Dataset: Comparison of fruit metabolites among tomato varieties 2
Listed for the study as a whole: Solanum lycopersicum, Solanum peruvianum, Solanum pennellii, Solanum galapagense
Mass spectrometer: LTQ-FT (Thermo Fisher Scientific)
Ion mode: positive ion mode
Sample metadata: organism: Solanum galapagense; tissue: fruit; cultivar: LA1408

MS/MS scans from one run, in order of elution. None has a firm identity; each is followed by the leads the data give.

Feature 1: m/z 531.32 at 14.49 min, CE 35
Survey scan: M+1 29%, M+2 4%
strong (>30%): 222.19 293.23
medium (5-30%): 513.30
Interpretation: Tentatively Kukoamine A, O=C(CCc1ccc(O)c(O)c1)NCCCNCCCCNCCCNC(=O)CCc1ccc(O)c(O)c1 (C28H42N4O6, [M+H]+). A better scan would help confirm this.
Possible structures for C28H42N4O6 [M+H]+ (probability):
- Kukoamine A, O=C(CCc1ccc(O)c(O)c1)NCCCNCCCCNCCCNC(=O)CCc1ccc(O)c(O)c1 0.58
- Kukoamine B, NCCCN(CCCCNCCCNC(=O)CCc1ccc(O)c(O)c1)C(=O)CCc1ccc(O)c(O)c1 0.03
- Kukoamine C, NCCCN(CCCCN(CCCN)C(=O)CCc1ccc(O)c(O)c1)C(=O)CCc1ccc(O)c(O)c1 0.03
- something else 0.36

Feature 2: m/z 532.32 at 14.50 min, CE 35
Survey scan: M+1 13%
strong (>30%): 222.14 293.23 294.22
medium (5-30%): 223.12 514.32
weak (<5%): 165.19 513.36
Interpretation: Tentatively Kukoamine A, O=C(CCc1ccc(O)c(O)c1)NCCCNCCCCNCCCNC(=O)CCc1ccc(O)c(O)c1 (C28H42N4O6, [M+H]+). What was isolated is the M+1 isotope of that ion.

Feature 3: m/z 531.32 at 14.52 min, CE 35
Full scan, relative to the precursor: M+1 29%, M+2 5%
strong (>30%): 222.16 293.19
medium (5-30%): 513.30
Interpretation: Tentatively Kukoamine A, O=C(CCc1ccc(O)c(O)c1)NCCCNCCCCNCCCNC(=O)CCc1ccc(O)c(O)c1 (C28H42N4O6, [M+H]+). A better scan would help confirm this.
Possible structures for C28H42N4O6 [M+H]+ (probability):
- Kukoamine A, O=C(CCc1ccc(O)c(O)c1)NCCCNCCCCNCCCNC(=O)CCc1ccc(O)c(O)c1 0.58
- Kukoamine B, NCCCN(CCCCNCCCNC(=O)CCc1ccc(O)c(O)c1)C(=O)CCc1ccc(O)c(O)c1 0.03
- Kukoamine C, NCCCN(CCCCN(CCCN)C(=O)CCc1ccc(O)c(O)c1)C(=O)CCc1ccc(O)c(O)c1 0.03
- something else 0.36
